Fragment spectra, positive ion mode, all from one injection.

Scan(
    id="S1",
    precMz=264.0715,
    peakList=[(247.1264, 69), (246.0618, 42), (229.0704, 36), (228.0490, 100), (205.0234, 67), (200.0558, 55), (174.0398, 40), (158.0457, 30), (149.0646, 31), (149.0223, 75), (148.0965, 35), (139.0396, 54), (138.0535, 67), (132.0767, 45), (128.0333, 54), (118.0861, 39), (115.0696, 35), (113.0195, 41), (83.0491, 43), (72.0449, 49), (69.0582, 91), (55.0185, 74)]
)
Neutral losses: H2O to 246.0618, CH2O2 + H2O to 200.0558. Fragments with one fitting formula: 174.0398 C6H8NO5+, 158.0457 C7H4N5+, 118.0861 C5H12NO2+.

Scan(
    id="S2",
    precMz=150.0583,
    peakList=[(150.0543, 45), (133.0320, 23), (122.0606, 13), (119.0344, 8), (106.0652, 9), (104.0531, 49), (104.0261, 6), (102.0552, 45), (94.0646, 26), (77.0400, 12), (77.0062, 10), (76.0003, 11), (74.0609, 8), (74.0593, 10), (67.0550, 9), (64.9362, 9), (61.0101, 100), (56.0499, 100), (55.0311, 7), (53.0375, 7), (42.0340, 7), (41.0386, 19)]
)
Likely Methionine, CSCCC(N)C(=O)O (C5H11NO2S, [M+H]+). (p = 0.87).
Possible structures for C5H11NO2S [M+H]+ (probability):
87% Methionine, CSCCC(N)C(=O)O
13% not listed
Peaks:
m/z 133.0320 C5H9O2S+ (loss of NH3)
m/z 104.0531 C4H10NS+ (loss of CH2O2)
m/z 102.0552 C4H8NO2+ (loss of CH4S)
m/z 77.0062 C2H5OS+ (loss of C3H7NO)
m/z 74.0609 C3H8NO+ (loss of C2H4OS)
m/z 74.0593 C3H8NO+ (loss of C2H4OS)
m/z 67.0550 C5H7+ (loss of H5NO2S)
m/z 61.0101 C2H5S+ (loss of C3H7NO2)
m/z 56.0499 C3H6N+ (loss of C2H6O2S)
m/z 42.0340 C2H4N+
m/z 41.0386 C3H5+

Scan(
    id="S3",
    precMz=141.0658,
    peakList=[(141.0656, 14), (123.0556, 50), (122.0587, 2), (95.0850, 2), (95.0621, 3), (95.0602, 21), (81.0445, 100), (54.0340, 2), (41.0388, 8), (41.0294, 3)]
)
[M+H]+ of C6H8N2O2; best candidate, uncertain: imidazole propionate, O=C(O)CCc1c[nH]cn1. Class: Azoles. (p = 0.69).
Possible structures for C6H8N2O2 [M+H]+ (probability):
69% imidazole propionate, O=C(O)CCc1c[nH]cn1
31% not listed
Peaks:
m/z 141.0656 precursor
m/z 123.0556 C6H7N2O+ (loss of H2O)
m/z 95.0602 C5H7N2+ (loss of CH2O2)
m/z 81.0445 C4H5N2+ (loss of C2H4O2)
m/z 41.0388 C3H5+

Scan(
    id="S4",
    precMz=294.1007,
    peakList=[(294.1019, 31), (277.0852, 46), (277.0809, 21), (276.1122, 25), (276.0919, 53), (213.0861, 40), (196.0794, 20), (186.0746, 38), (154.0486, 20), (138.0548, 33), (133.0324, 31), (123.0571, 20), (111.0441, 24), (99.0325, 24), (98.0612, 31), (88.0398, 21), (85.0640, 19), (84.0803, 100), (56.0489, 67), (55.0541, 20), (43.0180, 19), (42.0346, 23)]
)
Fragments with one fitting formula: 138.0548 C7H8NO2+, 111.0441 C6H7O2+, 88.0398 C3H6NO2+, 55.0541 C4H7+, 43.0180 C2H3O+.

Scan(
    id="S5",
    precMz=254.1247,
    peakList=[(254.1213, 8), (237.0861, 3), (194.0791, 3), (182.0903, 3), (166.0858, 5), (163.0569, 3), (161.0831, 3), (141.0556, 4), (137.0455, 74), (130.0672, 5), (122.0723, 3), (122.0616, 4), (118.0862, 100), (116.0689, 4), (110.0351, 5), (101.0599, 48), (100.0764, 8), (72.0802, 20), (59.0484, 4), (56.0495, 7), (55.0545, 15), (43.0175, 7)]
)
Ranked ion formulas (unconfirmed): C10H16N5O3+ (score 0.79, explains 65%). The first would be C10H15N5O3 as [M+H]+. If C10H16N5O3+: fragment formulas: 137.0455 C5H5N4O+, 118.0862 C5H12NO2+, 110.0351 C4H4N3O+, 101.0599 C5H9O2+, 100.0764 C5H10NO+, 72.0802 C4H10N+, 59.0484 C3H7O+, 56.0495 C3H6N+, 55.0545 C4H7+, 43.0175 C2H3O+.

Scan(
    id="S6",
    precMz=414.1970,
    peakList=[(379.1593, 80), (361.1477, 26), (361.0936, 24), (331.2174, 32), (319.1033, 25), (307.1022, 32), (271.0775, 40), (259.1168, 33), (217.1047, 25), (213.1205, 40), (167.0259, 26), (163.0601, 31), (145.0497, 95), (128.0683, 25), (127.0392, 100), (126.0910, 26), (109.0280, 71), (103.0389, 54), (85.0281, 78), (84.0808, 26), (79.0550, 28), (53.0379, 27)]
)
Tentative composition C16H32NO11+. (p = 0.80).
Peaks:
m/z 379.1593 C16H27O10+ (loss of H2O + NH3)
m/z 319.1033 C13H19O9+ (loss of C3H13NO2)
m/z 163.0601 C6H11O5+
m/z 145.0497 C6H9O4+
m/z 127.0392 C6H7O3+
m/z 109.0280 C6H5O2+
m/z 103.0389 C4H7O3+
m/z 85.0281 C4H5O2+
m/z 79.0550 C6H7+
m/z 53.0379 C4H5+

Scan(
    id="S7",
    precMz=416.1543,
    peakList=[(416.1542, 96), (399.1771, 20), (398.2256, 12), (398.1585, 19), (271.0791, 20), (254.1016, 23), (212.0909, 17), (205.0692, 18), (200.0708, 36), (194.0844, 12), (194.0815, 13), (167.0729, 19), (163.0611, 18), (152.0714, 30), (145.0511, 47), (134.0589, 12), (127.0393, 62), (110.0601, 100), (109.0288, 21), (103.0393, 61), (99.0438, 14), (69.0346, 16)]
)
Neutral losses: C6H10O5 to 254.1016. Fragments with one fitting formula: 163.0611 C7H7N4O+, 145.0511 C7H5N4+, 127.0393 C6H7O3+, 110.0601 C6H8NO+, 109.0288 C6H5O2+, 103.0393 C4H7O3+, 99.0438 C5H7O2+.

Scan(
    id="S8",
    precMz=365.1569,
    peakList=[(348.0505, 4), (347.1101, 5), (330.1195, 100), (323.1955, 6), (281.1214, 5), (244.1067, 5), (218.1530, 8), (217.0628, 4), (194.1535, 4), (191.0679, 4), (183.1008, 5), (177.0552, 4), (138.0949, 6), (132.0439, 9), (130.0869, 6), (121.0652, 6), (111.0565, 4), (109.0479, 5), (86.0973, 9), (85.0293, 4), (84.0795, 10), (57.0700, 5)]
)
Neutral losses: H2O + NH3 to 330.1195. Fragments with one fitting formula: 132.0439 C8H6NO+, 121.0652 C8H9O+, 57.0700 C4H9+.

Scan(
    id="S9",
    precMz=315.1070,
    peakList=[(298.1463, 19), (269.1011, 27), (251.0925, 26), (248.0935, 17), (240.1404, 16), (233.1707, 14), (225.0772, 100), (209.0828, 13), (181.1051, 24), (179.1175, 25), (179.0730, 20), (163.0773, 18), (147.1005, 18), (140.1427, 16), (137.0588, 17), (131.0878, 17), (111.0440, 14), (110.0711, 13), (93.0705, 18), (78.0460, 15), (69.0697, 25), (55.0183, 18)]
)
Neutral losses: CH2O2 to 269.1011. Fragments with one fitting formula: 111.0440 C6H7O2+, 110.0711 C5H8N3+, 69.0697 C5H9+, 55.0183 C3H3O+.

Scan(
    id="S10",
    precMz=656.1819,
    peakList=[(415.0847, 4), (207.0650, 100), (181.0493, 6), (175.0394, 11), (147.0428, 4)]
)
Likely formula C28H30O17 ([M+NH4]+, ion C28H34NO17+). Class: Organooxygen compounds. (p = 0.73).
Peaks:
m/z 207.0650 C11H11O4+
m/z 181.0493 C9H9O4+
m/z 175.0394 C10H7O3+

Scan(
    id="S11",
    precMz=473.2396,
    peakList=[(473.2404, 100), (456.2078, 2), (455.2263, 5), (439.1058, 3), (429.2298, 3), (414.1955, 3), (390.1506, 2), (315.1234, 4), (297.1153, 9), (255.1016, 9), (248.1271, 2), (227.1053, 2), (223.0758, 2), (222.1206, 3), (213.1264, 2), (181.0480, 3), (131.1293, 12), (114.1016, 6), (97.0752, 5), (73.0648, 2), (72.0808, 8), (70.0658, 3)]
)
Fragments with one fitting formula: 131.1293 C5H15N4+, 73.0648 C4H9O+, 72.0808 C4H10N+. Ranked ion formulas (unconfirmed): C24H33N4O6+ (score 0.25, explains 62%).

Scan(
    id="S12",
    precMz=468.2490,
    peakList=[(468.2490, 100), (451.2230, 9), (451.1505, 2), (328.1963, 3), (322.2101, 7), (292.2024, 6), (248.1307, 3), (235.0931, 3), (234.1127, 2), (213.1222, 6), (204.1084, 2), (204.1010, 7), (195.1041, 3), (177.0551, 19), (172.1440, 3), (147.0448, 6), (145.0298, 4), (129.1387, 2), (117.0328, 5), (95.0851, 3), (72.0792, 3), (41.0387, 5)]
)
Likely formula C26H33N3O5 ([M+H]+, ion C26H34N3O5+). (p = 0.82).
Peaks:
m/z 468.2490 precursor
m/z 451.2230 C26H31N2O5+ (loss of NH3)
m/z 292.2024 C16H26N3O2+
m/z 248.1307 C17H16N2+•
m/z 234.1127 C13H16NO3+
m/z 204.1010 C12H14NO2+
m/z 195.1041 C14H13N+•
m/z 177.0551 C10H9O3+
m/z 172.1440 C8H18N3O+
m/z 147.0448 C9H7O2+
m/z 129.1387 C7H17N2+
m/z 117.0328 C8H5O+
m/z 95.0851 C7H11+
m/z 41.0387 C3H5+

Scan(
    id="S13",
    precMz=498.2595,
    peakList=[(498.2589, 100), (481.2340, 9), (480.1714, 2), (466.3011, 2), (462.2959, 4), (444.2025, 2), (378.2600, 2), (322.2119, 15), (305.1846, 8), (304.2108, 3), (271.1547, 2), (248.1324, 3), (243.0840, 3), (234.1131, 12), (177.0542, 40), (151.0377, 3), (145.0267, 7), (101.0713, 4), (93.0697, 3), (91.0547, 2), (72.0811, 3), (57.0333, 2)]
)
[M+H]+ of C27H35N3O6; probably Di-feruloyl-spermidine, COc1cc(C=CC(=O)NCCCCNCCCNC(=O)C=Cc2ccc(O)c(OC)c2)ccc1O or a near isomer. (p = 0.89).
Possible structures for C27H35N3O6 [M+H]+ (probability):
38% Di-feruloyl-spermidine, COc1cc(C=CC(=O)NCCCCNCCCNC(=O)C=Cc2ccc(O)c(OC)c2)ccc1O
14% COc1cc(C=CC(=O)NCCCN(CCCCN)C(=O)C=Cc2ccc(O)c(OC)c2)ccc1O
10% COc1cc(C=CC(=O)NCCCCN(CCCN)C(=O)C=Cc2ccc(O)c(OC)c2)ccc1O
38% not listed
Peaks:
m/z 498.2589 precursor
m/z 481.2340 C27H33N2O6+ (loss of NH3)
m/z 322.2119 C17H28N3O3+
m/z 271.1547 C14H23O5+
m/z 234.1131 C13H16NO3+
m/z 177.0542 C10H9O3+
m/z 101.0713 C4H9N2O+
m/z 93.0697 C7H9+
m/z 91.0547 C7H7+
m/z 72.0811 C4H10N+
m/z 57.0333 C3H5O+

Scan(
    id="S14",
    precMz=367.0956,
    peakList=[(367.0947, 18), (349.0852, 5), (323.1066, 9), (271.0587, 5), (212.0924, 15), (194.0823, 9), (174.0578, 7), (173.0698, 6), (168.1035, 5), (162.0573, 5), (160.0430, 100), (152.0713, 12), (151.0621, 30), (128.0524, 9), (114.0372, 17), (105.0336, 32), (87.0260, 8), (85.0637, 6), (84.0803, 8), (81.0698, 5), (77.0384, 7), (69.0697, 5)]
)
Ranked ion formulas (unconfirmed): C16H19N2O6S+ (score 0.54, explains 65%). The first would be C16H18N2O6S as [M+H]+. If C16H19N2O6S+: fragment formulas: 349.0852 C16H17N2O5S+, 323.1066 C15H19N2O4S+, 212.0924 C10H14NO4+, 174.0578 C7H12NO2S+, 160.0430 C6H10NO2S+, 152.0713 C8H10NO2+, 128.0524 C6H10NS+, 114.0372 C5H8NS+, 105.0336 C7H5O+, 87.0260 C4H7S+, 84.0803 C5H10N+, 81.0698 C6H9+, 77.0384 C6H5+, 69.0697 C5H9+.

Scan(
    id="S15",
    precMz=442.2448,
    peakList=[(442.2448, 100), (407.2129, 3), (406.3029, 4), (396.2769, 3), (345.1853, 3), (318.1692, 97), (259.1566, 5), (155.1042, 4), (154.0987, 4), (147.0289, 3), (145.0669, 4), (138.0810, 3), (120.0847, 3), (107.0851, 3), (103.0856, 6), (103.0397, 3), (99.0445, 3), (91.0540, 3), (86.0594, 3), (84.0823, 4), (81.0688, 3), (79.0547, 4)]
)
No confident match or formula.

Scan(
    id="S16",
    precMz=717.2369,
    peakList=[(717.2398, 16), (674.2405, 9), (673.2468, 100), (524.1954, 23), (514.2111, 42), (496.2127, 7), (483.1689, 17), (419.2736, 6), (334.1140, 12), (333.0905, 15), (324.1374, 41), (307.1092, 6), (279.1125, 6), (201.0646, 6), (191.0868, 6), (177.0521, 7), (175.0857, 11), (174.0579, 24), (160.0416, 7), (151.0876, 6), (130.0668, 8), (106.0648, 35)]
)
Likely formula C32H40N6O9S2 ([M+H]+, ion C32H41N6O9S2+). (p = 0.76).
Possible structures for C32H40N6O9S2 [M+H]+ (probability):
39% CC1(C)SC(CN(C(=O)O)C(=O)C(NC(=O)C(NC(=O)C(N)c2ccccc2)C2NC(C(=O)O)C(C)(C)S2)c2ccccc2)NC1C(=O)O
8% CC1(C)SC(C(NC(=O)C(NC(=O)C(NC(=O)C(N)c2ccccc2)C2NC(C(=O)O)C(C)(C)S2)c2ccccc2)C(=O)O)NC1C(=O)O
53% not listed
Peaks:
m/z 717.2398 precursor
m/z 673.2468 C31H41N6O7S2+ (loss of CO2)
m/z 174.0579 C7H12NO2S+
m/z 151.0876 C8H11N2O+
m/z 106.0648 C7H8N+

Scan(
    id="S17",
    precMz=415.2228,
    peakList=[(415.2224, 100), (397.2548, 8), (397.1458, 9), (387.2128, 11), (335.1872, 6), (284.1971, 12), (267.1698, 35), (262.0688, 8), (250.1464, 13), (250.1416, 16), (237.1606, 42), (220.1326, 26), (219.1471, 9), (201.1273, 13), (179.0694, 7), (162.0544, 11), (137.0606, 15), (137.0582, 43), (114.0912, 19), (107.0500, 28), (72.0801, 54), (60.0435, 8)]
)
Fragments with one fitting formula: 114.0912 C6H12NO+.

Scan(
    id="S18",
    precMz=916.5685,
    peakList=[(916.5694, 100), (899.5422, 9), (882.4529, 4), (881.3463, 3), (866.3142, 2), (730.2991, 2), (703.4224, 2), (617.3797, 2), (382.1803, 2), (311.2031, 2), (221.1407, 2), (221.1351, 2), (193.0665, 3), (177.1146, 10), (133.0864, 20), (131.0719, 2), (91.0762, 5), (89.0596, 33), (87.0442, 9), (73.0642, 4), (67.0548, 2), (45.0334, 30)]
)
Tentative composition C40H86NO21+. (p = 0.74).
Peaks:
m/z 916.5694 precursor
m/z 899.5422 C40H83O21+ (loss of NH3)
m/z 382.1803 C26H24NO2+
m/z 177.1146 C11H15NO+•
m/z 133.0864 C6H13O3+
m/z 91.0762 C4H11O2+
m/z 89.0596 C4H9O2+
m/z 87.0442 C4H7O2+
m/z 73.0642 C4H9O+
m/z 67.0548 C5H7+
m/z 45.0334 C2H5O+

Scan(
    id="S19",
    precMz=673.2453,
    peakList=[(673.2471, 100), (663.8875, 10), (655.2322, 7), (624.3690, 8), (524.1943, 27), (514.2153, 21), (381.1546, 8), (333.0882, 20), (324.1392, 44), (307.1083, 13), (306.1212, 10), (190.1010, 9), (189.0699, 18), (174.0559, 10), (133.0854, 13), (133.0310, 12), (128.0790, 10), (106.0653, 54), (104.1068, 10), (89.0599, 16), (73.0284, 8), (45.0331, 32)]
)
Fragments with one fitting formula: 106.0653 C7H8N+, 104.1068 C5H14NO+, 89.0599 C4H9O2+, 73.0284 C3H5O2+, 45.0331 C2H5O+. Commonly read as 104.1068 (choline), 89.0599 (polyethylene glycol unit), though other structures fit.

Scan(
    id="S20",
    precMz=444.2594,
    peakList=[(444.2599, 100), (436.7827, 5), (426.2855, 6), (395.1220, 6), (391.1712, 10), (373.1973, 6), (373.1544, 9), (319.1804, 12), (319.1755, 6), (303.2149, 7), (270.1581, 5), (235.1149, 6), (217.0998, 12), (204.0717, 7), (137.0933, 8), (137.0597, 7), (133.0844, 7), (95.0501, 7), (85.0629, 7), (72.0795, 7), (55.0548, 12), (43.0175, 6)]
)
Fragments with one fitting formula: 137.0597 C8H9O2+, 43.0175 C2H3O+.

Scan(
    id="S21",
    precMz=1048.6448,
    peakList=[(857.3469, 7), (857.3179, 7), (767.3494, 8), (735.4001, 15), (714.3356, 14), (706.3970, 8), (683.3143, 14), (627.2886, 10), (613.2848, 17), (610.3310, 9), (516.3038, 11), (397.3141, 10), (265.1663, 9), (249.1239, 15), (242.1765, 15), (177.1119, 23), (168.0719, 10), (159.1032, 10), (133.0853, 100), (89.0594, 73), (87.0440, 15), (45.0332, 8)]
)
Fragments with one fitting formula: 89.0594 C4H9O2+, 87.0440 C4H7O2+, 45.0332 C2H5O+. Commonly read as 89.0594 (polyethylene glycol unit), though other structures fit.

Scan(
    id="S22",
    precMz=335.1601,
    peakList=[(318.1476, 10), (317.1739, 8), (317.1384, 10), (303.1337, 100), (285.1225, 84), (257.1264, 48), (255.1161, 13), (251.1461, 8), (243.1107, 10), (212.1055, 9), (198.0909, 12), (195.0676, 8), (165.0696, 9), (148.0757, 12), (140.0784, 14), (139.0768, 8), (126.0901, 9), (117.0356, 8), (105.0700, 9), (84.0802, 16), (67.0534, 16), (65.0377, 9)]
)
Tentative composition C17H23N2O5+. (p = 0.55).
Peaks:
m/z 303.1337 C16H19N2O4+ (loss of CH4O)
m/z 285.1225 C16H17N2O3+ (loss of CH6O2)
m/z 257.1264 C12H19NO5+•
m/z 243.1107 C11H17NO5+•
m/z 198.0909 C13H12NO+
m/z 165.0696 C13H9+
m/z 148.0757 C9H10NO+
m/z 105.0700 C8H9+
m/z 84.0802 C5H10N+
m/z 67.0534 C5H7+
m/z 65.0377 C5H5+
